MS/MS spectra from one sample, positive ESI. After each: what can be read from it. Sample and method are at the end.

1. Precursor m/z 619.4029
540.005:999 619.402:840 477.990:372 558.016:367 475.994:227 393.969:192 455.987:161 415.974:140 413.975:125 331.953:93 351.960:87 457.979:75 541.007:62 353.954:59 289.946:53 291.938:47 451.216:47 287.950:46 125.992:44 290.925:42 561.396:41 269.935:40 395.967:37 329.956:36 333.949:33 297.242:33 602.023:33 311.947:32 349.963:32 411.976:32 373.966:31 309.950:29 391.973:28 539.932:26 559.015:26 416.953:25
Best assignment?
Best ion formula, uncertain: C30H60NaO11+. Much of the strong signal is not assigned to this ion. Elutes at 385 s.

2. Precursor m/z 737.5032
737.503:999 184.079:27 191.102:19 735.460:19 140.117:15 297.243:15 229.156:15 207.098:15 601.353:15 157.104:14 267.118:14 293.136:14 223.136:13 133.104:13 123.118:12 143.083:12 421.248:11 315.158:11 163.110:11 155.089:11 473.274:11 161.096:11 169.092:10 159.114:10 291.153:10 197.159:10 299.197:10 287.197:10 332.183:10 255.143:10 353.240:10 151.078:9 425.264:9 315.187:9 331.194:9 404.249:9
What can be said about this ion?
Best ion formula, uncertain: C36H74NaO13+. This ion alone may not settle the call. Elutes at 384 s.

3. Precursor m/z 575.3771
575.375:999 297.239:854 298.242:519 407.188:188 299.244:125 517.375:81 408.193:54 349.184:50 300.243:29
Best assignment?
The ion is C28H56NaO10+. This scan alone may not settle the call. Elutes at 385 s.

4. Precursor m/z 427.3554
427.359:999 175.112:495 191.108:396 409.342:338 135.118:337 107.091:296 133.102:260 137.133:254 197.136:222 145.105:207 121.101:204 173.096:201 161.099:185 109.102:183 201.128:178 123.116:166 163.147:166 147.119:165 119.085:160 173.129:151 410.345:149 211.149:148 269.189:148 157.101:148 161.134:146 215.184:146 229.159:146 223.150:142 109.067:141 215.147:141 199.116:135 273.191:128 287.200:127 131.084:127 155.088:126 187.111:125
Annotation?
The ion is C29H47O2+. Elutes at 395 s.

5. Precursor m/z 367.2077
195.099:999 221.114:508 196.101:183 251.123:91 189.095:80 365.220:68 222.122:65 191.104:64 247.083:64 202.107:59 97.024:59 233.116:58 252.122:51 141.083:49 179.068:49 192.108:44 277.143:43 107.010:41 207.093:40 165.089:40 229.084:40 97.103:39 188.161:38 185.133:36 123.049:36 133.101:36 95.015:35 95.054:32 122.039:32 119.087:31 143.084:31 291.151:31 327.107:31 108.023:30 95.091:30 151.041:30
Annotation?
Best ion formula, uncertain: C18H32NaO6+. Estimated probability 0.61. Elutes at 352 s.
Assigned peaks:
107.010: C4H4NaO2+
179.068: C8H12NaO3+ (C10H20O3 lost)
191.104: C10H16NaO2+ (C8H16O4 lost)
195.099: C9H16NaO3+ (C9H16O3 lost)
233.116: C12H18NaO3+ (C6H14O3 lost)
277.143: C14H22NaO4+ (C4H10O2 lost)

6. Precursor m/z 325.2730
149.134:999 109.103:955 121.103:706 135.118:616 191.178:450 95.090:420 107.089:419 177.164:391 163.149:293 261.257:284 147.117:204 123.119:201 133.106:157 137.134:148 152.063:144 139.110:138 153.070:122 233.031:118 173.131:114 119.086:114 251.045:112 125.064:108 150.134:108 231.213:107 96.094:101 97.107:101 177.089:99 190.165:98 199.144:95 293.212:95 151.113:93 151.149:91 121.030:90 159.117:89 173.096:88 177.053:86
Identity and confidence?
Ion C20H37O3+, likely [M+H]+ of C20H36O3; structure open. Elutes at 359 s.

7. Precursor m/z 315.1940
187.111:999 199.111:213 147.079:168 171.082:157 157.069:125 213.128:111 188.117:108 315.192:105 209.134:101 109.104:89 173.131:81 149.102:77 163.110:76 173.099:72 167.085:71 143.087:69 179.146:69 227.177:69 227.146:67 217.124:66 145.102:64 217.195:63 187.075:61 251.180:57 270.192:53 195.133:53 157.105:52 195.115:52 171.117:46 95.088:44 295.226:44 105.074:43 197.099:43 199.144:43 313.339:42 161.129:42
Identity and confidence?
Best ion formula, uncertain: C18H28NaO3+. This ion alone may not settle the call. Estimated probability 0.65. Elutes at 352 s.
Assigned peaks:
143.087: C11H11+ (C7H17NaO3 lost)
145.102: C11H13+ (C7H15NaO3 lost)
147.079: C8H12NaO+ (C10H16O2 lost)
163.110: C9H16NaO+ (C9H12O2 lost)
171.082: C12H11O+ (C6H17NaO2 lost)
171.117: C13H15+ (C5H13NaO3 lost)
187.075: C10H12NaO2+ (C8H16O lost)
187.111: C11H16NaO+ (C7H12O2 lost)
199.111: C12H16NaO+ (C6H12O2 lost)
209.134: C16H17+ (C2H11NaO3 lost)
213.128: C15H17O+ (C3H11NaO2 lost)
217.124: C14H17O2+ (C4H11NaO lost)
315.192: C18H28NaO3+ (precursor)

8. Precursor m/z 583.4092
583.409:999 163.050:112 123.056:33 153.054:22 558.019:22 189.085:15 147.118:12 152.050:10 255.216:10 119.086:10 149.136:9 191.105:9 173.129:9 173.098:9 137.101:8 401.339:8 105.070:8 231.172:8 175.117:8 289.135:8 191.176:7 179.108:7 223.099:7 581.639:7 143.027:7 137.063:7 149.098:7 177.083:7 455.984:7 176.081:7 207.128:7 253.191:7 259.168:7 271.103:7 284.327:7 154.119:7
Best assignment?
Fragments with one fitting formula: 149.098 C10H13O+, 147.118 C11H15+, 119.086 C9H11+, 105.070 C8H9+. Elutes at 414 s.

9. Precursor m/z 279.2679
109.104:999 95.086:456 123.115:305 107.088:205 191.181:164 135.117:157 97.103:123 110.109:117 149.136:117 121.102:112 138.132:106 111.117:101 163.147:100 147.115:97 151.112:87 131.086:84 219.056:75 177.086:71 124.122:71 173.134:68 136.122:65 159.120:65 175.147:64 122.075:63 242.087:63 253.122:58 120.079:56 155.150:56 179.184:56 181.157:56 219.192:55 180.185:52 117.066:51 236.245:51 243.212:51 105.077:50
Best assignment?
Ion C19H35O+, likely [M+H]+ of C19H34O; structure open. Much of the strong signal is not assigned to this ion. Elutes at 359 s.

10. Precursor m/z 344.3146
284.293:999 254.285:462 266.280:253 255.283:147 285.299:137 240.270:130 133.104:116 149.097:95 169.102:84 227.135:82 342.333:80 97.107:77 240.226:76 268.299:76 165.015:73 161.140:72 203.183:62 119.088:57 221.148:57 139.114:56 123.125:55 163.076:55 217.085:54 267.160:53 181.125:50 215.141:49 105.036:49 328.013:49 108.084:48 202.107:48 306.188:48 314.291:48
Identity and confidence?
The ion is C20H42NO3+. This scan alone may not settle the call. Elutes at 376 s.

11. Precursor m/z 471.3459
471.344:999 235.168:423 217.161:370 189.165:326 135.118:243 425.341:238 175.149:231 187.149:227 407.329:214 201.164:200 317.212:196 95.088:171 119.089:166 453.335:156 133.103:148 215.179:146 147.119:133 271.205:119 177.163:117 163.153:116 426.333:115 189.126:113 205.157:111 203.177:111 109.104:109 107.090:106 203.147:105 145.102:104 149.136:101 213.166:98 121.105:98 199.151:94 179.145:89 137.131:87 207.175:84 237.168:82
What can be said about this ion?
Fragments with one fitting formula: 147.119 C11H15+, 145.102 C11H13+, 135.118 C10H15+. Elutes at 367 s.

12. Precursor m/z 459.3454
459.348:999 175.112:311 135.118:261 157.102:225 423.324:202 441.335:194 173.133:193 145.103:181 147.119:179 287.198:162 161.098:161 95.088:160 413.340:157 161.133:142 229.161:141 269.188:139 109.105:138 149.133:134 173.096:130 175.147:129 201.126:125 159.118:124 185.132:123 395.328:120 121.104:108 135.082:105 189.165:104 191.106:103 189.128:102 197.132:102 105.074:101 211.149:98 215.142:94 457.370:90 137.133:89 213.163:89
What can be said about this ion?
Ion C29H47O4+, likely [M+H]+ of C29H46O4; structure open. Estimated probability 0.74. Elutes at 380 s.
Assigned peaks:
135.082: C9H11O+
135.118: C10H15+
137.133: C10H17+
145.103: C11H13+
149.133: C11H17+
157.102: C12H13+
159.118: C12H15+
161.098: C11H13O+
161.133: C12H17+
173.096: C12H13O+
173.133: C13H17+
175.112: C12H15O+
185.132: C14H17+
189.128: C13H17O+
189.165: C14H21+
211.149: C16H19+
229.161: C16H21O+
459.348: C29H47O4+ (precursor)

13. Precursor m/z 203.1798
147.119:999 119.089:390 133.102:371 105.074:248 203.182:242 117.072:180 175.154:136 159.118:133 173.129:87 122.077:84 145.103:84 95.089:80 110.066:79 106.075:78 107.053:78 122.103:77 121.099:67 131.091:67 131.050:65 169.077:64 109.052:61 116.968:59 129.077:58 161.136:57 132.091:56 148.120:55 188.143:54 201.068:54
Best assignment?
Precursor loses C4H8 to 147.119. Fragments with one fitting formula: 159.118 C12H15+, 133.102 C10H13+. Elutes at 366 s.

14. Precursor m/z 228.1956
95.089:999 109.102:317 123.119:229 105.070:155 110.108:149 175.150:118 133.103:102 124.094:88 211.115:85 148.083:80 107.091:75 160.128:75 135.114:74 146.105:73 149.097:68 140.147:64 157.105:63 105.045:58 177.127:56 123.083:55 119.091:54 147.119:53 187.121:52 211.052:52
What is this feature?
The ion is C13H26NO2+. Much of the strong signal is not assigned to this ion. Elutes at 418 s.

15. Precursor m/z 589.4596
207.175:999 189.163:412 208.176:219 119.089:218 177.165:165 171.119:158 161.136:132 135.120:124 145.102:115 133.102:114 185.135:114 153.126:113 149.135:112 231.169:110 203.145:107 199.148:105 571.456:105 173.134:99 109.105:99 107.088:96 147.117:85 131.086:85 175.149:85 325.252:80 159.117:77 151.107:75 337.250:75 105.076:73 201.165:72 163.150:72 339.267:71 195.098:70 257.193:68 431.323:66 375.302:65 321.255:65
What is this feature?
Precursor loses H2O to 571.456. Fragments with one fitting formula: 173.134 C13H17+, 159.117 C12H15+, 151.107 C5H15N2O3+, 147.117 C11H15+, 145.102 C11H13+, 133.102 C10H13+, 131.086 C10H11+. Elutes at 411 s.

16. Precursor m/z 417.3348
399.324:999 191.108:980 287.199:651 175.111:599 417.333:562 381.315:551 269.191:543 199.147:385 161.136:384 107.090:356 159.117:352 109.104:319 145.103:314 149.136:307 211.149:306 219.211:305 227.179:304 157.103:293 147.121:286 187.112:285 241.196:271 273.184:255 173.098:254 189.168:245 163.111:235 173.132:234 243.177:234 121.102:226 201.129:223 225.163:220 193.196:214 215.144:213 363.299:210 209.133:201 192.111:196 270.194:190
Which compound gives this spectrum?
Precursor loses 2 H2O to 381.315. Fragments with one fitting formula: 157.103 C12H13+, 145.103 C11H13+, 121.102 C9H13+. Elutes at 361 s.

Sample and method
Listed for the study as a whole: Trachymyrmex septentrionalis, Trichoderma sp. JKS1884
Mass spectrometer: maXis
Extract: dichloromethane:methanol 2:1
Treatment: untreated (dry)
Time: day 4
Material: fungus garden
Data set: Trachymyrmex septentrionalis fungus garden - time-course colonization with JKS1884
